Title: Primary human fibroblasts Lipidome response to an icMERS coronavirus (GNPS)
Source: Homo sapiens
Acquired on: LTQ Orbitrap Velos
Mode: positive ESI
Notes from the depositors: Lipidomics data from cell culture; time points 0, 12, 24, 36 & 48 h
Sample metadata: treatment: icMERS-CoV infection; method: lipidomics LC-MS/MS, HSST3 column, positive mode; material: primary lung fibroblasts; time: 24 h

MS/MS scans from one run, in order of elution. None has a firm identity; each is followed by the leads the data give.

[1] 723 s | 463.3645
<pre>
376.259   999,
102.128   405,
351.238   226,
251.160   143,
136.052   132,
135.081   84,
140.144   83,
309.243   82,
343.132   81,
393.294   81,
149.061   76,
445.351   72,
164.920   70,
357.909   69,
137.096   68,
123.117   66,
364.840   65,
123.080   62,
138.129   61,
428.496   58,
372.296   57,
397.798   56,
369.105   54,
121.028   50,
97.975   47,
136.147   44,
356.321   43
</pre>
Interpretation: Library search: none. Tentative formulas, best first: C26H47N4O3+ (score 0.21, explains 81%). Fragments with one fitting formula: 140.144 C9H18N+, 138.129 C9H16N+, 123.117 C9H15+, 102.128 C6H16N+.

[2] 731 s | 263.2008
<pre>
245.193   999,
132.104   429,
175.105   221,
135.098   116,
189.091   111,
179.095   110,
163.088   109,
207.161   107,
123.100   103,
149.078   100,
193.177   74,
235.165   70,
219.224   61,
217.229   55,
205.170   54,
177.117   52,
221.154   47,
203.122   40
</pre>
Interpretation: Ion formula probably C17H27O2+. A better scan would help confirm this. Some main peaks are unassigned, so the spectrum may be mixed.

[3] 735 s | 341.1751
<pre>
191.106   999 C12H15O2+,
219.101   966 C13H15O3+,
177.091   666 C11H13O2+,
149.060   580 C9H9O2+,
121.028   53 C7H5O2+,
281.153   43 C19H21O2+ loss of C2H4O2
</pre>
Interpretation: Tentatively 1,5-bis(4-ethoxyphenyl)pentane-1,5-dione, CCOc1ccc(C(=O)CCCC(=O)c2ccc(OCC)cc2)cc1 or a related isomer (C21H24O4, [M+H]+).
Candidates for C21H24O4 [M+H]+, with the chance of each: 32% 1,5-bis(4-ethoxyphenyl)pentane-1,5-dione, CCOc1ccc(C(=O)CCCC(=O)c2ccc(OCC)cc2)cc1; 6% 1,5-bis(4-hydroxy-3,5-dimethylphenyl)pentane-1,5-dione, Cc1cc(C(=O)CCCC(=O)c2cc(C)c(O)c(C)c2)cc(C)c1O; 62% something else

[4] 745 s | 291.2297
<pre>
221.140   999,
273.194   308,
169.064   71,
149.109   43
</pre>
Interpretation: Ion formula probably C17H32NaO2+. This ion alone may not settle the call. Some main peaks are unassigned, so the spectrum may be mixed.

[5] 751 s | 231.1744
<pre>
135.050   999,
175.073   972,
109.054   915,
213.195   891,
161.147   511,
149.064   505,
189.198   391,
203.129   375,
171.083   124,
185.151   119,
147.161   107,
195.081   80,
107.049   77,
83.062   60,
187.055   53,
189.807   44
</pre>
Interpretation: The ion is C16H23O+. A better scan would help confirm this. Some main peaks are unassigned, so the spectrum may be mixed.

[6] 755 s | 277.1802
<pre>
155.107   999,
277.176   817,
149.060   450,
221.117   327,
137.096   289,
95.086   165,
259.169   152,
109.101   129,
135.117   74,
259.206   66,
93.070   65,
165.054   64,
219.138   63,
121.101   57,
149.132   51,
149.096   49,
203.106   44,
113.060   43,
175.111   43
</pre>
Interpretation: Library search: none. Tentative formulas, best first: C17H25O3+ (score 0.81, explains 96%). Assuming C17H25O3+: assigned ions: 259.169 C17H23O2+, 221.117 C13H17O3+, 219.138 C14H19O2+, 203.106 C13H15O2+, 175.111 C12H15O+, 165.054 C9H9O3+, 155.107 C9H15O2+, 149.132 C11H17+, 149.096 C10H13O+, 149.060 C9H9O2+, 137.096 C9H13O+, 135.117 C10H15+, 121.101 C9H13+, 113.060 C6H9O2+, 109.101 C8H13+, 95.086 C7H11+, 93.070 C7H9+. Mass differences fit H2O to 259.169, C4H8 to 221.117.

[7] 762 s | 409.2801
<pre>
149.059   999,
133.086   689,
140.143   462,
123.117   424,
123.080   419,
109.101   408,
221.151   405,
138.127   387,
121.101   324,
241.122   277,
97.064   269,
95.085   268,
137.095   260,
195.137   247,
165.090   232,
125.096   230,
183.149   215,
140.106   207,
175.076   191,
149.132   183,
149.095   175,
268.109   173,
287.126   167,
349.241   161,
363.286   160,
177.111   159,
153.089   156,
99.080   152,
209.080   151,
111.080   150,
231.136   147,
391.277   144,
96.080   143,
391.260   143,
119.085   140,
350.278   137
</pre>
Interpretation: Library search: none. No formula scored well. Fragments with one fitting formula: 140.143 C9H18N+, 121.101 C9H13+, 109.101 C8H13+.

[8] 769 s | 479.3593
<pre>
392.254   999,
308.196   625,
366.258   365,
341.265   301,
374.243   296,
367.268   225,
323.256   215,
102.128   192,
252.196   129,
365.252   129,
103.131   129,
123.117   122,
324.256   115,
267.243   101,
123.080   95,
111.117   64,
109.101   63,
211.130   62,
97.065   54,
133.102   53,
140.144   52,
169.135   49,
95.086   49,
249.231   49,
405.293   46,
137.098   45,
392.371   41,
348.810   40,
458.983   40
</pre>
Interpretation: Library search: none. No formula scored well. Fragments with one fitting formula: 140.144 C9H18N+, 123.117 C9H15+, 111.117 C8H15+, 102.128 C6H16N+.

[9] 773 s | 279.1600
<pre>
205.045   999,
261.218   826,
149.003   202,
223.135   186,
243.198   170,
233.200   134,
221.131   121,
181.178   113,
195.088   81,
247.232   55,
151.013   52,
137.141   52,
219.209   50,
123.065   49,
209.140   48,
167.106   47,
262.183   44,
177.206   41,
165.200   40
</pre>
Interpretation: The ion is C16H23O4+. A better scan would help confirm this. Some main peaks are unassigned, so the spectrum may be mixed.

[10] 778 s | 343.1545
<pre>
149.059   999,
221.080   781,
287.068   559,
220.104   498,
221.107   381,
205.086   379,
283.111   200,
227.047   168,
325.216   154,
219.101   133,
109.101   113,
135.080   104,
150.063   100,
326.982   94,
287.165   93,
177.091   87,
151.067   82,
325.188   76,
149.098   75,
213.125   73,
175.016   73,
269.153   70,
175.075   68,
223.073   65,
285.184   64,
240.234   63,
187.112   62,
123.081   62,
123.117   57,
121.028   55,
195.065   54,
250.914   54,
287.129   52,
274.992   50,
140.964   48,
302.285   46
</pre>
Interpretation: Probably not a sample metabolite as such: calcium adduct ion, CaC14H27N2O5+.

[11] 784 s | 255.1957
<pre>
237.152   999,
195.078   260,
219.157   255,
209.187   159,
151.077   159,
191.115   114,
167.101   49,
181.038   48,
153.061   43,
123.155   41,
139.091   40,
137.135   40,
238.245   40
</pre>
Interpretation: The ion is C15H27O3+. A better scan would help confirm this. Some main peaks are unassigned, so the spectrum may be mixed.

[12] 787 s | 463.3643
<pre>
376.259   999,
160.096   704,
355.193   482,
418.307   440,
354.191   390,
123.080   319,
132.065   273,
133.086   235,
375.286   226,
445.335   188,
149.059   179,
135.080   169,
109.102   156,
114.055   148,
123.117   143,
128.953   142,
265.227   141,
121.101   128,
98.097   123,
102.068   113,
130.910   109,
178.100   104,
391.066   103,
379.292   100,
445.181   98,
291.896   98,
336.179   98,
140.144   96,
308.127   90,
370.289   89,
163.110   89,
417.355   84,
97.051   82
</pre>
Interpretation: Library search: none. No formula scored well. Mass differences fit C2H7N to 418.307. Fragments with one fitting formula: 140.144 C9H18N+, 132.065 C5H10NO3+, 121.101 C9H13+, 109.102 C8H13+, 98.097 C6H12N+.

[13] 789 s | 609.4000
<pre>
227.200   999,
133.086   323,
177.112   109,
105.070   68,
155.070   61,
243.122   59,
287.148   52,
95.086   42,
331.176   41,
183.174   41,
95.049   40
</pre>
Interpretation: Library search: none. Tentative formulas, best first: C34H57O9+ (score 0.11, explains 100%).

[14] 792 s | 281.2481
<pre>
145.101   999 C11H13+,
115.039   190,
221.153   151,
123.117   118 C9H15+,
119.049   94,
179.106   89,
193.122   76,
109.101   74 C8H13+,
151.148   57 C11H19+,
95.086   55 C7H11+,
105.070   54 C8H9+,
263.200   44,
249.184   44,
225.112   43,
149.132   43 C11H17+,
121.101   41 C9H13+
</pre>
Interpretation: C18H33O2+; most likely C18H32O2 as [M+H]+. No structure assigned.

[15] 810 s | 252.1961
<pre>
235.167   999 C15H23O2+ loss of NH3,
234.187   410 C15H24NO+ loss of H2O,
196.092   263,
225.236   60,
151.137   58,
216.196   48,
210.216   43,
164.106   40 C10H14NO+ loss of C5H12O
</pre>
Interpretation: Ion formula probably C15H26NO2+. This ion alone may not settle the call.

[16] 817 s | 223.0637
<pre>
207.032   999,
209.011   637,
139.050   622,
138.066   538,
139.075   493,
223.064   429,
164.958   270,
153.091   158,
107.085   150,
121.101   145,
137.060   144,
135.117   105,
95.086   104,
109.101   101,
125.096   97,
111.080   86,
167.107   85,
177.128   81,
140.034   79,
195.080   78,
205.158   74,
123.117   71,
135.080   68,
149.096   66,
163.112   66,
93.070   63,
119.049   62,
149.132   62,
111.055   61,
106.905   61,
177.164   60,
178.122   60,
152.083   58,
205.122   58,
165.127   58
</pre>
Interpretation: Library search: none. No formula scored well. Fragments with one fitting formula: 111.055 C5H7N2O+, 95.086 C7H11+, 93.070 C7H9+.
